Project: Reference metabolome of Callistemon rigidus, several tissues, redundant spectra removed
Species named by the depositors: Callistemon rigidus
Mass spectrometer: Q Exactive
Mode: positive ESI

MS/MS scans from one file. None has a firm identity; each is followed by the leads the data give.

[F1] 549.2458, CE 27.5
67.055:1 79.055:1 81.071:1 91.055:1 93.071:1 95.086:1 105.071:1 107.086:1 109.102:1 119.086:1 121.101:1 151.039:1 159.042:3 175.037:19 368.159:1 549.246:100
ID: Tentative formulas, best first: C30H38NaO8+ 0.73. If right, neutral C30H38O8, [M+Na]+. Under C30H38NaO8+: assigned ions: 175.037 C8H8NaO3+, 159.042 C8H8NaO2+, 119.086 C9H11+, 95.086 C7H11+, 93.071 C7H9+.

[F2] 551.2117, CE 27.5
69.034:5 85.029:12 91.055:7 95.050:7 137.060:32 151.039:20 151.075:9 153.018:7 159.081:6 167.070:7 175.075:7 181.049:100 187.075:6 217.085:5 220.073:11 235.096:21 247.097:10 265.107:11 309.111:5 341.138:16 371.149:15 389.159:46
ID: Tentatively Isoeucommin A, COc1cc(C2OCC3C(c4cc(OC)c(O)c(OC)c4)OCC23)ccc1OC1OC(CO)C(O)C(O)C1O or a related isomer (C27H34O12, [M+H]+). Class: Lignan glycosides. Confidence 0.52.
Candidates for C27H34O12 [M+H]+, with the chance of each: Isoeucommin A, COc1cc(C2OCC3C(c4cc(OC)c(O)c(OC)c4)OCC23)ccc1OC1OC(CO)C(O)C(O)C1O, p=23% | Eucommin A, COc1cc(C2OCC3C(c4cc(OC)c(OC5OC(CO)C(O)C(O)C5O)c(OC)c4)OCC23)ccc1O, p=6% | something else, p=71%
Peaks: 69.034 C4H5O+ | 85.029 C4H5O2+ | 91.055 C7H7+ | 95.050 C6H7O+ | 137.060 C8H9O2+ | 151.039 C8H7O3+ | 151.075 C9H11O2+ | 153.018 C7H5O4+ | 159.081 C11H11O+ | 167.070 C9H11O3+ | 175.075 C11H11O2+ | 181.049 C9H9O4+ | 187.075 C12H11O2+ | 217.085 C13H13O3+ | 220.073 C12H12O4+• | 235.096 C13H15O4+ | 247.097 C14H15O4+ | 265.107 C14H17O5+ | 341.138 C20H21O5+ | 371.149 C21H23O6+ | 389.159 C21H25O7+

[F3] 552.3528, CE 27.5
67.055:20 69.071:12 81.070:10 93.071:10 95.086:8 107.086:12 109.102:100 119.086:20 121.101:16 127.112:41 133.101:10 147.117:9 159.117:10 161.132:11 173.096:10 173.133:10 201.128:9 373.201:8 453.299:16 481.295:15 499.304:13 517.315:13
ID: Tentative composition C30H50NO8+. Confidence 0.83.
Peaks: 67.055 C5H7+ | 69.071 C5H9+ | 81.070 C6H9+ | 93.071 C7H9+ | 95.086 C7H11+ | 107.086 C8H11+ | 109.102 C8H13+ | 119.086 C9H11+ | 121.101 C9H13+ | 127.112 C8H15O+ | 133.101 C10H13+ | 147.117 C11H15+ | 159.117 C12H15+ | 161.132 C12H17+ | 173.096 C12H13O+ | 173.133 C13H17+ | 201.128 C14H17O+ | 481.295 C30H41O5+ (loss of H9NO3) | 499.304 C30H43O6+ (loss of 2 H2O + NH3) | 517.315 C30H45O7+ (loss of H2O + NH3)

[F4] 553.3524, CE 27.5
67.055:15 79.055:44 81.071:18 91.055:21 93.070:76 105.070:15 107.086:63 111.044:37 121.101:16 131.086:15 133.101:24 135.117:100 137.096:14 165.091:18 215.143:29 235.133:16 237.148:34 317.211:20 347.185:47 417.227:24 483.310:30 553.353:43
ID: Tentative composition C34H49O6+. Confidence 0.87.
Peaks: 67.055 C5H7+ | 79.055 C6H7+ | 81.071 C6H9+ | 91.055 C7H7+ | 93.070 C7H9+ | 105.070 C8H9+ | 107.086 C8H11+ | 111.044 C6H7O2+ | 121.101 C9H13+ | 131.086 C10H11+ | 133.101 C10H13+ | 135.117 C10H15+ | 137.096 C9H13O+ | 165.091 C10H13O2+ | 215.143 C15H19O+ | 235.133 C14H19O3+ | 237.148 C14H21O3+ | 317.211 C20H29O3+ | 347.185 C20H27O5+ | 417.227 C24H33O6+ | 483.310 C30H43O5+ (loss of C4H6O) | 553.353 precursor

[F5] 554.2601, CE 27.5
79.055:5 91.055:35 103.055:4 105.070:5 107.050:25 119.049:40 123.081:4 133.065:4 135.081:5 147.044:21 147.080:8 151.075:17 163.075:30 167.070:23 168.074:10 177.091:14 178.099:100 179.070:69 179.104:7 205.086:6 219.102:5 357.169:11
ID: Tentative composition C27H40NO11+. Confidence 0.60.
Peaks: 79.055 C6H7+ | 91.055 C7H7+ | 105.070 C8H9+ | 107.050 C7H7O+ | 119.049 C8H7O+ | 133.065 C9H9O+ | 135.081 C9H11O+ | 147.044 C9H7O2+ | 147.080 C10H11O+ | 151.075 C9H11O2+ | 163.075 C10H11O2+ | 167.070 C9H11O3+ | 177.091 C11H13O2+ | 178.099 C11H14O2+• | 179.070 C10H11O3+ | 205.086 C12H13O3+ | 219.102 C13H15O3+ | 357.169 C21H25O5+

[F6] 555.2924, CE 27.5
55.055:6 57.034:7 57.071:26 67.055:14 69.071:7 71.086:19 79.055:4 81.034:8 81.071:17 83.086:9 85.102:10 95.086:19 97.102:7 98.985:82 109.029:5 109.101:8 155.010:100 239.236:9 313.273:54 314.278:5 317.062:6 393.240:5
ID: Probably LPI 16:0, C25H49O12P, as [M+H-H2O]+. Confidence 0.81.
Peaks: 55.055 C4H7+ | 57.034 C3H5O+ | 57.071 C4H9+ | 67.055 C5H7+ | 69.071 C5H9+ | 71.086 C5H11+ | 79.055 C6H7+ | 81.034 C5H5O+ | 81.071 C6H9+ | 83.086 C6H11+ | 85.102 C6H13+ | 95.086 C7H11+ | 97.102 C7H13+ | 98.985 H4O4P+ | 109.029 C6H5O2+ | 109.101 C8H13+ | 155.010 C3H8O5P+ | 313.273 C19H37O3+ | 393.240 C19H38O6P+

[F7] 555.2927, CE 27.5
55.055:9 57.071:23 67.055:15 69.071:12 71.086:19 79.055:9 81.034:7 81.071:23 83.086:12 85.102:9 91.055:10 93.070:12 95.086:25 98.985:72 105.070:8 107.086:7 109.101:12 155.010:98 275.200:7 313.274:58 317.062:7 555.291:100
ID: Probably LPI 16:0, C25H49O12P, as [M+H-H2O]+. Confidence 0.79.
Peaks: 55.055 C4H7+ | 57.071 C4H9+ | 67.055 C5H7+ | 69.071 C5H9+ | 71.086 C5H11+ | 79.055 C6H7+ | 81.034 C5H5O+ | 81.071 C6H9+ | 83.086 C6H11+ | 85.102 C6H13+ | 91.055 C7H7+ | 93.070 C7H9+ | 95.086 C7H11+ | 98.985 H4O4P+ | 105.070 C8H9+ | 107.086 C8H11+ | 109.101 C8H13+ | 155.010 C3H8O5P+ | 313.274 C19H37O3+ | 555.291 precursor

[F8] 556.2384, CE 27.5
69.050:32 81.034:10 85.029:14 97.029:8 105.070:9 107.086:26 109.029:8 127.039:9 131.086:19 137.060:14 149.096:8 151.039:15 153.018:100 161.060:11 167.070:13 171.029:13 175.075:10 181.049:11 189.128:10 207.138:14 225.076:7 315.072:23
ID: C26H38NO12+; most likely C26H34O12 as [M+NH4]+. No structure assigned. Confidence 0.83.
Peaks: 81.034 C5H5O+ | 85.029 C4H5O2+ | 97.029 C5H5O2+ | 105.070 C8H9+ | 107.086 C8H11+ | 109.029 C6H5O2+ | 127.039 C6H7O3+ | 131.086 C10H11+ | 137.060 C8H9O2+ | 149.096 C10H13O+ | 151.039 C8H7O3+ | 153.018 C7H5O4+ | 161.060 C10H9O2+ | 167.070 C9H11O3+ | 171.029 C7H7O5+ | 175.075 C11H11O2+ | 181.049 C9H9O4+ | 189.128 C13H17O+ | 207.138 C13H19O2+ | 225.076 C11H13O5+ | 315.072 C13H15O9+
